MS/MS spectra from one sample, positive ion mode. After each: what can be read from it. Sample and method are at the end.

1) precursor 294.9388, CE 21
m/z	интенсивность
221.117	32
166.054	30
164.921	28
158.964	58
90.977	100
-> Reads as inorganic or metal-containing ion. RT = 42 s

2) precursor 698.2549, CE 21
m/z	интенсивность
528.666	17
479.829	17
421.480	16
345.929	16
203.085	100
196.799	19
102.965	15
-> Reads as siloxane background ion. A better scan would help confirm this. RT = 42 s

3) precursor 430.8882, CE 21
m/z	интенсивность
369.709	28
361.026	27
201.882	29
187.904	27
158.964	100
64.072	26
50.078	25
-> Reads as inorganic or metal-containing ion. The spectrum may be mixed. RT = 42 s

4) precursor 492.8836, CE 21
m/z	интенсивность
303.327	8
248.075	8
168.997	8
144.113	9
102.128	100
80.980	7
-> Unassigned. The spectrum may be mixed. RT = 43 s

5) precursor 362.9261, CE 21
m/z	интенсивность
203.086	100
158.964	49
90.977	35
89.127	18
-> Probably not a sample metabolite as such: salt cluster ion, C5H5O10Na6+. RT = 43 s

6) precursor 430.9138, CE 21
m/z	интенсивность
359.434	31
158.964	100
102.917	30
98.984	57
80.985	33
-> Reads as inorganic or metal-containing ion. The spectrum may be mixed. RT = 43 s

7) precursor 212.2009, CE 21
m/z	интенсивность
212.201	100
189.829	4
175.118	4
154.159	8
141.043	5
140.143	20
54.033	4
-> Main product ions: 154.159 C10H20N+, 140.143 C9H18N+, 54.033 C3H4N+. Likely formula C13H25NO ([M+H]+, ion C13H26NO+). RT = 44 s

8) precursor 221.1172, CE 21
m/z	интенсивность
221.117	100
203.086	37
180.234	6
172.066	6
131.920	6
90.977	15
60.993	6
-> Tentative composition C13H17O3+. A better scan would help confirm this. RT = 44 s

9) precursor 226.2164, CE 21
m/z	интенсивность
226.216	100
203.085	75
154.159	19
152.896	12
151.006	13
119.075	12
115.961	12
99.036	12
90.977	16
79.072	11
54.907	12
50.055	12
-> Tentative composition C14H28NO+. A better scan would help confirm this. The spectrum may be mixed. RT = 44 s

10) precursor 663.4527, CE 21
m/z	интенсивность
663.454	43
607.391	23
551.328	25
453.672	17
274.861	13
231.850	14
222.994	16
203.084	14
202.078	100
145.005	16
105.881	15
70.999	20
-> Likely Tris(2,4-di-tert-butylphenyl)phosphate, CC(C)(C)c1ccc(OP(=O)(Oc2ccc(C(C)(C)C)cc2C(C)(C)C)Oc2ccc(C(C)(C)C)cc2C(C)(C)C)c(C(C)(C)C)c1 or a close isomer (C42H63O4P, [M+H]+). A better scan would help confirm this. RT = 44 s.
Ranked candidates for C42H63O4P [M+H]+: Tris(2,4-di-tert-butylphenyl)phosphate, CC(C)(C)c1ccc(OP(=O)(Oc2ccc(C(C)(C)C)cc2C(C)(C)C)Oc2ccc(C(C)(C)C)cc2C(C)(C)C)c(C(C)(C)C)c1: 0.30; none of these: 0.70

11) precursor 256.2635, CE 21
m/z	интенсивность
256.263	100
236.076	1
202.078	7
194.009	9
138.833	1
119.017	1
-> Tentative composition C16H34NO+. RT = 46 s

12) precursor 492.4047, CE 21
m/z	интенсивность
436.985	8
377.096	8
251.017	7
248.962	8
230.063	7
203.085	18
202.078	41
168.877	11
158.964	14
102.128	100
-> [M+H]+ of C30H53NO4; a weak lead is CCCCCCNC(=O)CCC(C)C1CCC2C3C(O)CC4CC(O)CCC4(C)C3CC(O)C12C or something close to it. A better scan would help confirm this. RT = 46 s.
Ranked candidates for C30H53NO4 [M+H]+: CCCCCCNC(=O)CCC(C)C1CCC2C3C(O)CC4CC(O)CCC4(C)C3CC(O)C12C: 0.36; CCCCCCNC(=O)CCC(C)C1CCC2C3C(O)C(O)C4CC(O)CCC4(C)C3CCC12C (in silico): 0.05; none of these: 0.59

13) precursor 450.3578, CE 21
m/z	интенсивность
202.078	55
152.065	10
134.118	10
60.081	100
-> Assigned ions: 134.118 C6H16NO2+, 60.081 C3H10N+. Tentative composition C27H48NO4+. RT = 46 s

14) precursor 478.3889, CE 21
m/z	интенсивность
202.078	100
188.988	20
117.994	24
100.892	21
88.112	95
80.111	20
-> The ion is C29H52NO4+. A better scan would help confirm this. RT = 46 s

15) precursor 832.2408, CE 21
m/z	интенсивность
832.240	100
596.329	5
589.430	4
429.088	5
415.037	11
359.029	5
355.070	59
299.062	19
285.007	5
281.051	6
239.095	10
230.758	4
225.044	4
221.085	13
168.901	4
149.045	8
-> Reads as siloxane background ion. RT = 47 s

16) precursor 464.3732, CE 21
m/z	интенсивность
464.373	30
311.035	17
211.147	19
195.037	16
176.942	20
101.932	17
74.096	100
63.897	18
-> Tentative composition C28H50NO4+. A better scan would help confirm this. RT = 47 s

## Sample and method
Sample origin: Homo sapiens; human cytomegalovirus
MS platform: Thermo Orbitrap Exploris 240
Study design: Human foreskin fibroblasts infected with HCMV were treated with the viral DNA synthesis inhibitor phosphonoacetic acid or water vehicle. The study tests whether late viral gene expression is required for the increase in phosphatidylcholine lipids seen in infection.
Sample metadata: treatment: HCMV infection with vehicle (water); strain: primary human foreskin fibroblasts (HFF); time: 72 hours post infection; method: positive mode, reversed phase C18; material: cultured primary fibroblast cells
Study: Measuring PC lipids in HCMV infected fibroblasts treated with phosphonoacetic acid (PAA).
Repository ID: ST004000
